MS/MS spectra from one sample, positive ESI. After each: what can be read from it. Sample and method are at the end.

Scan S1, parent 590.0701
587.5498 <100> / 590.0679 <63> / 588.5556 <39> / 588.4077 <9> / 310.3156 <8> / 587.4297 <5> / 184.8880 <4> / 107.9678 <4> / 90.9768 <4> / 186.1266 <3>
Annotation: Reads as inorganic or metal-containing ion. Estimated probability 0.80. RT 10.5 min.

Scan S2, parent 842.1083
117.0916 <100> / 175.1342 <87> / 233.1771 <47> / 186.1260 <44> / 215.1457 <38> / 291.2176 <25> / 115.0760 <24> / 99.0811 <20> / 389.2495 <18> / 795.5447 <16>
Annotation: Fragments with one fitting formula: 117.0916 C6H13O2+, 115.0760 C6H11O2+, 99.0811 C6H11O+. RT 10.4 min.

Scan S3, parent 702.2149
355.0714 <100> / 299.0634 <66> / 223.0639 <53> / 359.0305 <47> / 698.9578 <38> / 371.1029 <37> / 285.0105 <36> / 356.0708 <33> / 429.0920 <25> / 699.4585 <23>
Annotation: Reads as siloxane background ion. Estimated probability 0.95. RT 9.8 min.

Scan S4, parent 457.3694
203.1799 <100> C15H23+ / 191.1801 <62> C14H23+ / 189.1639 <33> C14H21+ / 249.1862 <23> C16H25O2+ / 163.1486 <19> C12H19+ / 135.1173 <15> C10H15+ / 439.3585 <13> C30H47O2+ / 133.1021 <12> C10H13+ / 192.1835 <12> / 121.1021 <11> C9H13+
Annotation: [M+H]+ of C30H48O3; a weak lead is Oleanolic acid, CC1(C)CCC2(C(=O)O)CCC3(C)C(=CCC4C5(C)CCC(O)C(C)(C)C5CCC43C)C2C1 or something close to it. Likely class: Prenol lipids. Estimated probability 0.69. RT 8.1 min.
Possible structures for C30H48O3 [M+H]+ (probability): Oleanolic acid, CC1(C)CCC2(C(=O)O)CCC3(C)C(=CCC4C5(C)CCC(O)C(C)(C)C5CCC43C)C2C1, p=0.21 | Ursolic acid, CC1CCC2(C(=O)O)CCC3(C)C(=CCC4C5(C)CCC(O)C(C)(C)C5CCC43C)C2C1C, p=0.12 | Katonic acid, CC1(C(=O)O)CCC2(C)CCC3(C)C(=CCC4C5(C)CCC(O)C(C)(C)C5CCC43C)C2C1, p=0.07 | Ursolic acid (Malol), CC1CC(C(=O)O)C2CCC3(C)C(=CCC4C5(C)CCC(O)C(C)(C)C5CCC43C)C2C1C, p=0.05 | Oleanolic Acid (Caryophyllin), CC1(C)CC(C(=O)O)C2CCC3(C)C(=CCC4C5(C)CCC(O)C(C)(C)C5CCC43C)C2C1, p=0.05 | not listed, p=0.50

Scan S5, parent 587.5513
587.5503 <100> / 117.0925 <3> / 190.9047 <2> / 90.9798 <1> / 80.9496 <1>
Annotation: Composition C36H72N2NaO2+; not identified further. Another ion of the same compound would help confirm this. RT 10.6 min.

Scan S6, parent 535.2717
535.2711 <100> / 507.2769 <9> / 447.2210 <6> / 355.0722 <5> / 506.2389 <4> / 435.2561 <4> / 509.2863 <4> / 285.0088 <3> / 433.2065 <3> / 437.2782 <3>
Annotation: Reads as siloxane background ion. A better scan would help confirm this. Estimated probability 0.93. RT 8.8 min.

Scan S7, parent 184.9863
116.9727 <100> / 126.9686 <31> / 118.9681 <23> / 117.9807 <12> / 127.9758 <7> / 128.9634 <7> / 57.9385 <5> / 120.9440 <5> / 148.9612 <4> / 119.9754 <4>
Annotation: Reads as inorganic or metal-containing ion. Estimated probability 0.80. RT 10.6 min.

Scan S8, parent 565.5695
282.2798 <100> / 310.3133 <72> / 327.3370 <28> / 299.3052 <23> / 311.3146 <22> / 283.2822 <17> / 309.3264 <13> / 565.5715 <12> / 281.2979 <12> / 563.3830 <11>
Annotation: Ion formula probably C36H73N2O2+. This spectrum alone may not be enough to confirm it. RT 10.6 min.

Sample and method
Organism: Mus musculus
Acquired on: maXis
Preparation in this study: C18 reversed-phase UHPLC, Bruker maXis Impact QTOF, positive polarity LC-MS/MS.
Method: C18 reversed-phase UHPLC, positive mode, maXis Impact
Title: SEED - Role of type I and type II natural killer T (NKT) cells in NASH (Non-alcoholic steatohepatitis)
